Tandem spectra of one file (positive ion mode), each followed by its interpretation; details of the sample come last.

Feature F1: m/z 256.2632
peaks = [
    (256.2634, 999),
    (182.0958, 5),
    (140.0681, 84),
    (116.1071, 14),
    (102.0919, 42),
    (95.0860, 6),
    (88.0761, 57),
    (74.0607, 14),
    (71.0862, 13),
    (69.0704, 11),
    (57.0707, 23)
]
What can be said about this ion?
[M+H]+ of C16H33NO: Palmitamide, CCCCCCCCCCCCCCCC(N)=O, or an isomer much like it. Class: Fatty Acyls. Retention 11.4 min. CE 30.
Peaks:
- 57.0707 C4H9+
- 69.0704 C5H9+
- 71.0862 C5H11+
- 74.0607 C3H8NO+
- 88.0761 C4H10NO+
- 95.0860 C7H11+
- 102.0919 C5H12NO+
- 116.1071 C6H14NO+
- 256.2634 C16H34NO+ precursor
Candidates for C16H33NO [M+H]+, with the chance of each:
- Palmitamide, CCCCCCCCCCCCCCCC(N)=O (0.93)
- other (0.07)

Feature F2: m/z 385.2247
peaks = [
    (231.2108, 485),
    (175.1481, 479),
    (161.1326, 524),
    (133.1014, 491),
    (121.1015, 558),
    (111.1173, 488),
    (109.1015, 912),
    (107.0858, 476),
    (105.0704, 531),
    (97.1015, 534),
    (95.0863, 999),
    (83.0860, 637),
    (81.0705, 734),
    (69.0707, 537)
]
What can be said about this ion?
Fragments with one fitting formula: 161.1326 C12H17+, 133.1014 C10H13+, 121.1015 C9H13+, 111.1173 C8H15+, 109.1015 C8H13+, 107.0858 C8H11+, 105.0704 C8H9+, 97.1015 C7H13+, 95.0863 C7H11+, 83.0860 C6H11+, 81.0705 C6H9+. Formula: undetermined. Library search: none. Retention 11.5 min. CE 30.

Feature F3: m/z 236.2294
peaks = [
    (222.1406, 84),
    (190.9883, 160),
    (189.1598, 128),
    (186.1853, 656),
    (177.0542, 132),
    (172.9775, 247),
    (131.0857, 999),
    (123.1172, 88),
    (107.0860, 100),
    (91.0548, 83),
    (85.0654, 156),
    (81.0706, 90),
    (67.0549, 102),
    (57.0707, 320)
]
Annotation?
Formula: undetermined. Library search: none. Retention 11.5 min. CE 30.

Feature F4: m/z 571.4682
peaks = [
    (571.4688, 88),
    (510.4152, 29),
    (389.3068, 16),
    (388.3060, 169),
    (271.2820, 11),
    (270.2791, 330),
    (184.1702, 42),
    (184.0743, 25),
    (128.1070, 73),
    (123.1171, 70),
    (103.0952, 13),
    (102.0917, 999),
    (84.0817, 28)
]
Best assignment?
Ion formula probably C32H63N2O6+. Retention 11.5 min. CE 30.
Peaks:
- 102.0917 C5H12NO+
- 123.1171 C9H15+
- 128.1070 C7H14NO+
- 184.1702 C11H22NO+
- 270.2791 C17H36NO+
- 388.3060 C21H42NO5+
- 571.4688 C32H63N2O6+ precursor

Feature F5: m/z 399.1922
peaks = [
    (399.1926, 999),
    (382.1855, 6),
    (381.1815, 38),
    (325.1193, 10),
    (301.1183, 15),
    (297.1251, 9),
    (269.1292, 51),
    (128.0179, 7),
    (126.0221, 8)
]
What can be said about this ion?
Formula: undetermined. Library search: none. Retention 11.5 min. CE 30.

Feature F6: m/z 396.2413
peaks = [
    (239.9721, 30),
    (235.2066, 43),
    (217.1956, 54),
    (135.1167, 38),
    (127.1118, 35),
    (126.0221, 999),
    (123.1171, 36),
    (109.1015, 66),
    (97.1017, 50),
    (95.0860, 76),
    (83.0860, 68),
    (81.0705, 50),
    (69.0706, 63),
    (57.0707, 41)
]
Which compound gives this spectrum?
C18H38NO6S+; most likely C18H37NO6S as [M+H]+. No structure assigned. Class: Fatty Acyls. Retention 11.5 min. CE 30.
Peaks:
- 57.0707 C4H9+
- 69.0706 C5H9+
- 81.0705 C6H9+
- 83.0860 C6H11+
- 95.0860 C7H11+
- 97.1017 C7H13+
- 109.1015 C8H13+
- 126.0221 C2H8NO3S+
- 217.1956 C16H25+
- 235.2066 C16H27O+
Candidates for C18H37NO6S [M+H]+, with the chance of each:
- O=C(CCCCCCCCC(O)CCCCCCO)NCCS(=O)(=O)O (in silico) (0.13)
- CCCCCCCCCC(O)(CO)CCC(C)C(=O)NCCS(=O)(=O)O (in silico) (0.03)
- other (0.84)

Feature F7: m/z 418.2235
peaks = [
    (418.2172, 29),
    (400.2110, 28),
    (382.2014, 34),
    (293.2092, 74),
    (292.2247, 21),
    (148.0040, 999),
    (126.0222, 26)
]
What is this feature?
C18H37NNaO6S+; most likely C18H37NO6S as [M+Na]+. No structure assigned. Class: Fatty Acyls. Retention 11.5 min. CE 30.
Peaks:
- 293.2092 C16H30NaO3+
Candidates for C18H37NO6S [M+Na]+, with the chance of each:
- O=C(CCCCCCCCC(O)CCCCCCO)NCCS(=O)(=O)O (in silico) (0.06)
- O=C(CCCCCCCC(O)CCCCCCCO)NCCS(=O)(=O)O (in silico) (0.05)
- other (0.89)

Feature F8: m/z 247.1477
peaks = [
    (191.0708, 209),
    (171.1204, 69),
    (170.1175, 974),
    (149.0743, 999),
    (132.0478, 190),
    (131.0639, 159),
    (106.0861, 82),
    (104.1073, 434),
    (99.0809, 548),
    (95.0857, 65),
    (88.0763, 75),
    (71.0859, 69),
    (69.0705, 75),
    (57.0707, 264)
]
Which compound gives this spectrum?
[M+H]+ of C11H22N2O2S; best candidate, uncertain: CC(C)(C)CC(=O)NCCC(=O)NCCS. Class: Fatty Acyls. Retention 11.5 min. CE 30.
Peaks:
- 57.0707 C4H9+
- 69.0705 C5H9+
- 71.0859 C5H11+
- 88.0763 C4H10NO+
- 95.0857 C7H11+
- 99.0809 C6H11O+
- 104.1073 C5H14NO+
- 106.0861 C4H12NO2+
- 131.0639 C5H11N2S+
- 132.0478 C5H10NOS+
- 149.0743 C5H13N2OS+ (C6H10O lost)
- 170.1175 C9H16NO2+ (C2H7NS lost)
Candidates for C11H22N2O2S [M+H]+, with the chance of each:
- CC(C)(C)CC(=O)NCCC(=O)NCCS (0.56)
- other (0.44)

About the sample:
Source: Mus musculus
Instrument: Thermo Q Exactive Orbitrap
Sample metadata: strain: C57BL/6; treatment: sham surgery; material: kidney; time: day 21 after surgery; method: positive mode
Study: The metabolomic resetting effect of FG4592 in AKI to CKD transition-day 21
